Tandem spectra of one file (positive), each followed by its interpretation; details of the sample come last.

{"id": 1, "precursor": 113.0710, "precursor_charge": "1+", "peak_mz": [83.0608,111.0919,54.0346,70.0657,113.0712,86.0717,71.0610,95.0607,69.0341,68.0502,89.0023,85.0764,56.0503,70.0294,88.0044,60.0451,84.0641,96.0812], "rel_int": [100,18,14,14,9,8,8,7,5,5,5,5,5,4,4,4,4,4], "ann": ["C4H7N2+ (loss of CH2O)","","C3H4N+ (loss of C2H5NO)","C4H8N+ (loss of HNCO)","precursor","","C3H7N2+ (loss of C2H2O)","C5H7N2+ (loss of H2O)","C4H5O+ (loss of CH4N2)","C4H6N+ (loss of CH3NO)","","C4H9N2+ (loss of CO)","C3H6N+ (loss of C2H3NO)","C3H4NO+ (loss of C2H5N)","","C2H6NO+ (loss of C3H3N)","",""]}
Annotation: Likely formula C5H8N2O ([M+H]+, ion C5H9N2O+). (p = 0.74). RT = 284 s.
Ranked candidates for C5H8N2O [M+H]+: 2H-pyrimidin-1-ylmethanol, OCN1C=CC=NC1 (5%); 3-(2-oxoethylamino)propanenitrile, N#CCCNCC=O (5%); none of these (90%)

{"id": 2, "precursor": 627.5338, "precursor_charge": "1+", "peak_mz": [341.3047,57.0706,91.0546,67.0549,81.0704,95.0859,627.5341,71.0861,79.0548,93.0703,105.0702,264.2682,119.0856,55.0550,69.0705,262.2524,109.1014,85.1016], "rel_int": [100,97,88,87,80,77,63,60,55,54,52,48,41,40,36,35,31,31], "ann": ["C21H41O3+","C4H9+","C7H7+","C5H7+","C6H9+","C7H11+","precursor","C5H11+","C6H7+","C7H9+","C8H9+","","C9H11+","C4H7+","C5H9+","","C8H13+","C6H13+"]}
Annotation: Best ion formula, uncertain: C41H71O4+. (p = 0.51). RT = 271 s

{"id": 3, "precursor": 912.7658, "precursor_charge": "1+", "peak_mz": [81.0704,67.0548,277.2157,95.0859,613.4815,93.0703,79.0547,615.4969,69.0704,601.5192,109.1014,107.0858,91.0545,83.0860,71.0861,121.1012,105.0701,179.1429], "rel_int": [100,97,83,77,59,58,55,52,46,42,37,35,31,30,28,28,27,26], "ann": ["C6H9+","C5H7+","C18H29O2+","C7H11+","C39H65O5+","C7H9+","C6H7+","","C5H9+","C39H69O4+","C8H13+","C8H11+","C7H7+","C6H11+","C5H11+","C9H13+","C8H9+","C12H19O+"]}
Annotation: Best ion formula, uncertain: C57H102NO7+. RT = 279 s

{"id": 4, "precursor": 206.1398, "precursor_charge": "1+", "peak_mz": [165.1133,124.0870,73.0653,122.0713,164.0929,206.1399,148.0866,115.9642,83.0609,163.0976,137.0820,56.0502,95.0607,81.0452,112.0871,97.0763,166.1084,109.0761], "rel_int": [100,74,73,72,72,72,67,66,66,58,54,50,50,39,34,33,30,30], "ann": ["C8H13N4+ (loss of C2H3N)","C6H10N3+ (loss of C4H6N2)","","C6H8N3+ (loss of C4H8N2)","C7H10N5+ (loss of C3H6)","precursor","C8H10N3+ (loss of C2H6N2)","","C4H7N2+","C8H11N4+ (loss of C2H5N)","C6H9N4+ (loss of C4H7N)","C3H6N+","C5H7N2+","C4H5N2+","C5H10N3+ (loss of C5H6N2)","C5H9N2+","C7H12N5+ (loss of C3H4)","C6H9N2+ (loss of C4H7N3)"]}
Annotation: Best ion formula, uncertain: C10H16N5+. (p = 0.76). RT = 283 s

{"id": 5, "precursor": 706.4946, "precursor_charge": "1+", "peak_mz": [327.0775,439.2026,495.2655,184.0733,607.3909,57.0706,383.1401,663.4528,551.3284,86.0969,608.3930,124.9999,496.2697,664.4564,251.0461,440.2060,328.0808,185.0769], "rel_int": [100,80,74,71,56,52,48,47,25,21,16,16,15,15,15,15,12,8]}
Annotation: By mass alone: 86.0969 C5H12N+, 57.0706 C4H9+. RT = 278 s

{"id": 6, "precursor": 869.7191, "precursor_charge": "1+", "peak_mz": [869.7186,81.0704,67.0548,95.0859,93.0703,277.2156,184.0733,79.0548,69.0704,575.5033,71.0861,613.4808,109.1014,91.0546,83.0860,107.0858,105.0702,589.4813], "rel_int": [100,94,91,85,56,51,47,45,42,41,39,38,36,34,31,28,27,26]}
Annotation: By mass alone: 109.1014 C8H13+, 107.0858 C8H11+, 105.0702 C8H9+, 95.0859 C7H11+, 93.0703 C7H9+, 91.0546 C7H7+, 83.0860 C6H11+, 81.0704 C6H9+, 79.0548 C6H7+, 71.0861 C5H11+, 69.0704 C5H9+, 67.0548 C5H7+. Possible markers: 91.0546 (benzyl or tropylium). RT = 288 s

{"id": 7, "precursor": 917.7192, "precursor_charge": "1+", "peak_mz": [917.7184,81.0704,67.0548,95.0859,93.0703,69.0705,617.5126,79.0548,109.1014,83.0860,107.0858,91.0546,317.2085,121.1013,277.2161,71.0861,135.1169,603.5345], "rel_int": [100,70,64,58,40,40,38,33,25,24,23,21,21,20,19,18,16,15], "ann": ["precursor","C6H9+","C5H7+","C7H11+","C7H9+","C5H9+","","C6H7+","C8H13+","C6H11+","C8H11+","C7H7+","C18H30NaO3+","C9H13+","C18H29O2+","C5H11+","C10H15+",""]}
Annotation: Best ion formula, uncertain: C57H98NaO7+. RT = 282 s

{"id": 8, "precursor": 886.7487, "precursor_charge": "1+", "peak_mz": [81.0704,67.0548,95.0859,93.0703,277.2157,79.0548,575.5025,69.0705,613.4812,589.4810,91.0546,71.0861,109.1014,107.0857,83.0860,105.0701,184.0733,121.1013], "rel_int": [100,87,78,64,60,53,45,42,41,40,38,33,32,30,28,26,26,24], "ann": ["C6H9+","C5H7+","C7H11+","C7H9+","C18H29O2+","C6H7+","C37H67O4+","C5H9+","","","C7H7+","C5H11+","C8H13+","C8H11+","C6H11+","C8H9+","C9H12O4+•","C9H13+"]}
Annotation: Likely formula C55H96O7 ([M+NH4]+, ion C55H100NO7+). (p = 0.78). RT = 280 s

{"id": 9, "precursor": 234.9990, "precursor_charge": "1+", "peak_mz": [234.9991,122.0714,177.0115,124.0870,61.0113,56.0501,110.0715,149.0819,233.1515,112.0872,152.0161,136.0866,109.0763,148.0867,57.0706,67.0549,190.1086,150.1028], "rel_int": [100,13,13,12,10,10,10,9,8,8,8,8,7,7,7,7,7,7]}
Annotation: Best ion formula, uncertain: C10H7N2OS2+. The call may need more than this one scan. RT = 289 s

{"id": 10, "precursor": 932.7885, "precursor_charge": "1+", "peak_mz": [81.0704,67.0548,95.0859,69.0705,79.0547,93.0702,293.2105,83.0860,603.5342,71.0861,615.4960,109.1013,91.0543,107.0858,604.5374,631.4867,121.1013,97.1014], "rel_int": [100,95,84,56,52,51,46,42,41,38,36,35,28,27,26,25,25,24], "ann": ["C6H9+","C5H7+","C7H11+","C5H9+","C6H7+","C7H9+","C18H29O3+","C6H11+","C39H71O4+","C5H11+","","C8H13+","C7H7+","C8H11+","","","C9H13+","C7H13+"]}
Annotation: Best ion formula, uncertain: C57H106NO8+. RT = 287 s

{"id": 11, "precursor": 209.1031, "precursor_charge": "1+", "peak_mz": [165.1133,163.0980,83.0609,124.0869,73.0654,56.0502,166.1087,122.0712,110.0716,70.0657,81.0704,95.0859,67.0548,97.0763,114.0664,117.9598,148.0867,136.0869], "rel_int": [100,98,85,83,79,69,69,66,62,58,58,56,51,50,49,47,46,46], "ann": ["C8H13N4+ (loss of CO2)","C8H11N4+ (loss of CH2O2)","C4H7N2+","C6H10N3+ (loss of C3H3NO2)","C4H9O+","C3H6N+","","C6H8N3+ (loss of C3H5NO2)","C5H8N3+ (loss of C4H5NO2)","C4H8N+","C6H9+","C7H11+","C5H7+","C5H9N2+","C4H8N3O+ (loss of C5H5NO)","","C8H10N3+ (loss of CH3NO2)","C7H10N3+ (loss of C2H3NO2)"]}
Annotation: Best ion formula, uncertain: C9H13N4O2+. This scan alone may not settle the call. (p = 0.85). RT = 284 s

{"id": 12, "precursor": 255.2313, "precursor_charge": "1+", "peak_mz": [57.0706,95.0860,69.0705,81.0704,55.0550,83.0860,109.1015,67.0548,173.0823,71.0860,97.1016,93.0703,88.0760,79.0547,121.1013,237.2210,135.1167,239.1566], "rel_int": [100,85,84,78,69,69,63,55,54,44,42,39,37,34,30,28,27,27], "ann": ["C4H9+","C7H11+","C5H9+","C6H9+","C4H7+","C6H11+","C8H13+","C5H7+","","C5H11+","C7H13+","C7H9+","","C6H7+","C9H13+","C16H29O+ (loss of H2O)","C10H15+",""]}
Annotation: Likely formula C16H30O2 ([M+H]+, ion C16H31O2+). (p = 0.71). RT = 274 s

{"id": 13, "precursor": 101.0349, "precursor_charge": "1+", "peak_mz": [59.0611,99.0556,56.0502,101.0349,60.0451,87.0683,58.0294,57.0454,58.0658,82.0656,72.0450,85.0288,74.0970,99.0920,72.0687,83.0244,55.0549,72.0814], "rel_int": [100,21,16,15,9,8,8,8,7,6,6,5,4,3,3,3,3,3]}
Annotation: Likely formula C3H4N2O2 ([M+H]+, ion C3H5N2O2+). Much of the strong signal is not assigned to this ion. RT = 278 s

{"id": 14, "precursor": 104.1072, "precursor_charge": "1+", "peak_mz": [104.1073,60.0815,102.1281,58.0658,59.0611,64.0188,102.0917,87.0683,74.0969,56.0502,60.0451,87.0445,85.0288,86.0605,86.0970,59.0736,57.0454,61.0848], "rel_int": [100,27,10,7,6,4,4,4,2,2,2,2,2,1,1,1,1,1], "ann": ["precursor","C3H10N+ (loss of C2H4O)","","C3H8N+ (loss of C2H6O)","","","","","C4H12N+ (loss of CH2O)","C3H6N+ (loss of C2H8O)","C2H6NO+ (loss of C3H8)","","","","C5H12N+ (loss of H2O)","","",""]}
Annotation: Best ion formula, uncertain: C5H14NO+. (p = 0.76). RT = 279 s

{"id": 15, "precursor": 680.4782, "precursor_charge": "1+", "peak_mz": [327.0772,439.2024,495.2663,57.0706,607.3912,184.0734,383.1395,663.4515,440.2063,551.3302,496.2675,608.3936,384.1432,328.0800,251.0466,86.0968,664.4619,91.0547], "rel_int": [100,91,78,61,48,47,46,37,24,21,21,18,18,17,17,14,14,12], "ann": ["","C26H32O4P+","C30H40O4P+","C4H9+","C38H56O4P+ (loss of C4H11N)","C5H15NO4P+","","","","C34H48O4P+","","","","","C12H12O4P+","","C42H65O4P+•","C7H7+"]}
Annotation: Best ion formula, uncertain: C42H67NO4P+. Class: Organic phosphoric acids and derivatives. (p = 0.85). RT = 277 s

{"id": 16, "precursor": 256.2630, "precursor_charge": "1+", "peak_mz": [256.2633,57.0706,95.0859,69.0704,81.0705,83.0861,67.0549,55.0550,214.1074,239.1567,71.0863,88.0762,110.0715,93.0703,215.1038,121.1013,109.1014,81.0452], "rel_int": [100,30,22,20,18,17,17,16,16,16,14,14,12,12,12,12,11,11], "ann": ["precursor","C4H9+","C7H11+","C5H9+","C6H9+","C6H11+","C5H7+","C4H7+","","","C5H11+","C4H10NO+","","C7H9+","","C9H13+","C8H13+",""]}
Annotation: Best ion formula, uncertain: C16H34NO+. (p = 0.84). RT = 271 s

{"id": 17, "precursor": 891.7029, "precursor_charge": "1+", "peak_mz": [891.7030,81.0704,67.0549,95.0859,93.0703,69.0705,109.1014,317.2085,79.0548,83.0860,577.5173,71.0862,184.0733,91.0546,591.4980,107.0858,617.5115,121.1013], "rel_int": [100,62,52,50,30,28,25,25,24,20,19,19,18,16,16,16,16,14], "ann": ["precursor","C6H9+","C5H7+","C7H11+","C7H9+","C5H9+","C8H13+","C18H30NaO3+","C6H7+","C6H11+","C35H70NaO4+","C5H11+","C9H12O4+•","C7H7+","","C8H11+","C37H70NaO5+","C9H13+"]}
Annotation: Best ion formula, uncertain: C55H96NaO7+. RT = 272 s

{"id": 18, "precursor": 764.5195, "precursor_charge": "1+", "peak_mz": [184.0734,86.0969,124.9999,185.0769,60.0815,67.0549,623.5026,186.0778,81.0704,95.0859,98.9845,91.0546,57.0706,87.1001,79.0548,71.0736,109.1014,104.1073], "rel_int": [100,33,22,13,7,6,5,5,5,4,3,3,3,3,3,3,2,2], "ann": ["C5H15NO4P+","C5H12N+","C2H6O4P+","","C3H10N+","C5H7+","","","C6H9+","C7H11+","","","","","","","",""]}
Annotation: Best ion formula, uncertain: C43H75NO8P+. (p = 0.76). RT = 270 s

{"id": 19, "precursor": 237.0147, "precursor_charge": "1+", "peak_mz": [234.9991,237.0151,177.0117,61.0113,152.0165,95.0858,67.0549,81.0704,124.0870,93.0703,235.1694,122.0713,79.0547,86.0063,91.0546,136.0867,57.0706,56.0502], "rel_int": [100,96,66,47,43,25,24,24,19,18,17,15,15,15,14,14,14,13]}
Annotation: Best ion formula, uncertain: C10H9N2OS2+. RT = 271 s

{"id": 20, "precursor": 166.0973, "precursor_charge": "1+", "peak_mz": [124.0870,125.0822,83.0609,166.0972,122.0714,148.0868,81.0452,83.0244,107.0607,56.0502,120.0809,109.0762,59.0611,98.0717,97.0764,124.0508,123.0918,150.1024], "rel_int": [100,86,37,31,24,22,14,14,14,14,11,10,9,9,9,9,8,7], "ann": ["C6H10N3+ (loss of C2H2O)","","C4H7N2+ (loss of C4H5NO)","precursor","C6H8N3+ (loss of C2H4O)","C8H10N3+ (loss of H2O)","C4H5N2+ (loss of C4H7NO)","C3H3N2O+ (loss of C5H9N)","C6H7N2+ (loss of C2H5NO)","C3H6N+","","C6H9N2+ (loss of C2H3NO)","C2H7N2+","C4H8N3+ (loss of C4H4O)","C5H9N2+ (loss of C3H3NO)","C5H6N3O+ (loss of C3H6)","C7H11N2+ (loss of HNCO)",""]}
Annotation: Likely formula C8H11N3O ([M+H]+, ion C8H12N3O+). (p = 0.84). RT = 281 s.
Ranked candidates for C8H11N3O [M+H]+: N-(2,5-dimethylpyrimidin-4-yl)acetamide, CC(=O)Nc1nc(C)ncc1C (in silico) (9%); CC(=O)Nc1cnc(C)nc1C (in silico) (4%); CC(=O)Nc1nc(C)cnc1C (in silico) (4%); none of these (83%)

{"id": 21, "precursor": 101.0712, "precursor_charge": "1+", "peak_mz": [59.0611,99.0556,56.0502,60.0451,57.0454,101.0713,87.0683,58.0294,58.0658,82.0656,72.0449,85.0289,83.0245,74.0969,72.0813,55.0550,99.0919,58.0532], "rel_int": [100,25,16,10,9,9,9,8,7,7,7,6,4,3,3,3,3,3], "ann": ["C2H7N2+ (loss of C2H2O)","","C3H6N+ (loss of CH3NO)","C2H6NO+ (loss of C2H3N)","C2H5N2+ (loss of C2H4O)","precursor","","C2H4NO+ (loss of C2H5N)","C3H8N+ (loss of HNCO)","","C3H6NO+ (loss of CH3N)","","","","","","",""]}
Annotation: Likely formula C4H8N2O ([M+H]+, ion C4H9N2O+). (p = 0.82). RT = 285 s

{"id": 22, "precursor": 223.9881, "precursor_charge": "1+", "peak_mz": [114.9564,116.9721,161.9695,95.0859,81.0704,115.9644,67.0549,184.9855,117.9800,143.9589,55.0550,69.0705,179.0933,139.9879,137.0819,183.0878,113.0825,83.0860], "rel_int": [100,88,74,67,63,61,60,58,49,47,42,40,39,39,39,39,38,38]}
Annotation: Likely inorganic or metal-containing ion. This scan alone may not settle the call. (p = 0.78). RT = 289 s

{"id": 23, "precursor": 156.0766, "precursor_charge": "1+", "peak_mz": [110.0716,69.0454,112.0871,114.0665,98.0478,70.0658,114.1028,139.0741,154.0974,72.0814,67.0549,72.0450,56.0502,111.0919,95.0859,69.0706,97.0763,55.0550], "rel_int": [100,96,91,80,67,64,59,57,49,49,49,48,48,45,44,42,42,41], "ann": ["C5H8N3+ (loss of CH2O2)","C3H5N2+ (loss of C3H5NO2)","C5H10N3+ (loss of CO2)","C4H8N3O+ (loss of C2H2O)","","C4H8N+ (loss of C2H2N2O2)","","C6H9N3O+•","","C4H10N+ (loss of C2N2O2)","C5H7+ (loss of CH3N3O2)","C3H6NO+ (loss of C3H4N2O)","C3H6N+","","","C5H9+ (loss of CHN3O2)","C5H9N2+ (loss of CHNO2)","C4H7+"]}
Annotation: Likely formula C6H9N3O2 ([M+H]+, ion C6H10N3O2+). (p = 0.84). RT = 281 s.
Ranked candidates for C6H9N3O2 [M+H]+: histidine, NC(Cc1c[nH]cn1)C(=O)O (48%); none of these (52%)

{"id": 24, "precursor": 258.1456, "precursor_charge": "1+", "peak_mz": [256.2628,258.1476,57.0707,239.1578,136.0871,216.1247,110.0715,175.0976,122.0715,95.0857,109.0765,56.0503,217.1177,134.0714,81.0454,149.0824,107.0605,88.0762], "rel_int": [100,43,28,28,26,26,25,23,23,23,22,22,22,21,18,18,17,16], "ann": ["","precursor","C4H9+","","C7H10N3+","C11H14N5+ (loss of CH2N2)","C5H8N3+","C9H11N4+ (loss of C3H5N3)","C6H8N3+","C7H11+","C6H9N2+","C3H6N+","","C7H8N3+","C4H5N2+","C7H9N4+","C6H7N2+",""]}
Annotation: Best ion formula, uncertain: C12H16N7+. Another ion of the same compound would help confirm this. (p = 0.68). RT = 286 s

{"id": 25, "precursor": 904.7579, "precursor_charge": "1+", "peak_mz": [67.0549,81.0704,95.0859,293.2108,577.5184,69.0705,93.0703,79.0548,631.4913,71.0861,83.0860,109.1014,605.4695,91.0540,125.0961,275.2004,97.1016,121.1012], "rel_int": [100,100,93,76,63,59,53,48,44,43,41,39,37,29,27,27,26,25], "ann": ["C5H7+","C6H9+","C7H11+","C18H29O3+","C37H69O4+","C5H9+","C7H9+","C6H7+","","C5H11+","C6H11+","C8H13+","C36H63NO6+•","C7H7+","C8H13O+","C18H27O2+","C7H13+","C9H13+"]}
Annotation: The ion is C55H102NO8+. This scan alone may not settle the call. (p = 0.94). RT = 276 s

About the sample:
Sample origin: Mus musculus
MS platform: Q Exactive
Latitude and longitude as deposited: 35.19 N, 97.44 W
Treatment: vehicle
Method: C8 column, positive mode, Q Exactive
Material: heart slices
Extract: methanol-water (1:1)
Title: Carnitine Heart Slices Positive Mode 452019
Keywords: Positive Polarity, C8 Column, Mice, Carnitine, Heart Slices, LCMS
